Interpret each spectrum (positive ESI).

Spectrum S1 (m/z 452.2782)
main peaks (>10%): 104.1078 [C5H14NO+]; 124.9997 [C2H6O4P+]; 184.0731 [C5H15NO4P+]; 280.2632 [C18H34NO+]; 311.2618 [C19H35O3+]; 312.2655; 391.2337; 434.2676 [C21H41NO6P+ (H2O lost)]; 450.3506; 452.2778 [C21H43NO7P+ precursor]
other peaks (<10%): 83.0862 [C6H11+]; 86.0963 [C5H12N+]; 105.1112; 149.0980 [C10H13O+]; 159.1171 [C12H15+]; 173.1310; 185.0811 [C9H13O4+]; 211.1100 [C8H20O4P+]; 299.2600 [C18H35O3+]; 321.2108 [C19H29O4+]; 369.2442 [C17H38O6P+ (C4H5NO lost)]; 414.3301; 419.3228; 431.3074; 432.3329; 433.3340; 435.2662; 449.2868
Assignment: Ion formula probably C21H43NO7P+. Class: Glycerophospholipids. Retention time: 7.0 min.

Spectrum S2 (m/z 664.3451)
main peaks (>10%): 188.0953; 203.1814 [C15H23+]; 206.1076; 304.0803; 337.2766 [C21H37O3+]; 338.2770; 361.2747 [C23H37O3+]; 362.2805; 580.2997 [C30H47NO8P+ (CH8O4 lost)]; 628.3263 [C31H51NO10P+ (2 H2O lost)]; 664.3450 [C31H55NO12P+ precursor]
other peaks (<10%): 81.0702 [C6H9+]; 93.0690 [C7H9+]; 129.0601; 131.0862 [C10H11+]; 133.1009 [C10H13+]; 175.1516; 220.0381; 229.0486; 268.0577 [C8H15NO7P+]; 282.2822 [C18H36NO+]; 309.0190; 339.2895 [C21H39O3+]; 363.2822; 645.2789; 646.3347 [C31H53NO11P+ (H2O lost)]; 661.4382; 662.4199
Assignment: Ion formula probably C31H55NO12P+. This scan alone may not settle the call. Retention time: 7.0 min.

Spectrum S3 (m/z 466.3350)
main peaks (>10%): 92.0530 [C3H10NS+]; 311.2582 [C19H35O3+]; 321.2580 [C24H33+]; 397.3111; 430.3148 [C27H44NOS+ (2 H2O lost)]; 431.3173; 448.3275 [C27H46NO2S+ (H2O lost)]; 449.3260; 463.3545; 464.3543; 466.3347 [C27H48NO3S+ precursor]
other peaks (<10%): 75.0255 [C3H7S+]; 133.1009 [C10H13+]; 135.1180 [C10H15+]; 173.1328 [C13H17+]; 174.0942; 185.1341 [C14H17+]; 229.1597 [C16H21O+]; 241.1977; 268.1771 [C15H26NOS+]; 322.2188 [C19H32NOS+]; 325.2825; 339.2746 [C21H39OS+]; 382.3175 [C23H44NOS+ (C4H4O2 lost)]; 415.3247; 430.2542; 432.3160; 446.3426
Assignment: [M+H]+ of C27H47NO3S; a weak lead is CSCCNC(=O)CCC(C)C1CCC2C3CCC4CC(O)CCC4(C)C3CC(O)C12C or something close to it. Class: Steroids and steroid derivatives. Retention time: 7.0 min.
Structure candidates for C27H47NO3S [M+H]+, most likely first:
CSCCNC(=O)CCC(C)C1CCC2C3CCC4CC(O)CCC4(C)C3CC(O)C12C (0.41)
CSCCNC(=O)CCC(C)C1CCC2C3C(O)CC4CC(O)CCC4(C)C3CCC12C (0.21)
something else (0.38)

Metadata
Organism: Mus musculus
Instrument: maXis
Study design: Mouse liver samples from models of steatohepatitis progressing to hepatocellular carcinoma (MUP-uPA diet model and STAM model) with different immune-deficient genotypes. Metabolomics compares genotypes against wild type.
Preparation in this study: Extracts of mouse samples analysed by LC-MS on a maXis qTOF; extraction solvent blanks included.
Sample metadata: genotype: Cd8a knockout; model: MUP-uPA
Data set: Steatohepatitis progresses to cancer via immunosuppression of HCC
Keywords: HCC, NAFLD, NASH
Repository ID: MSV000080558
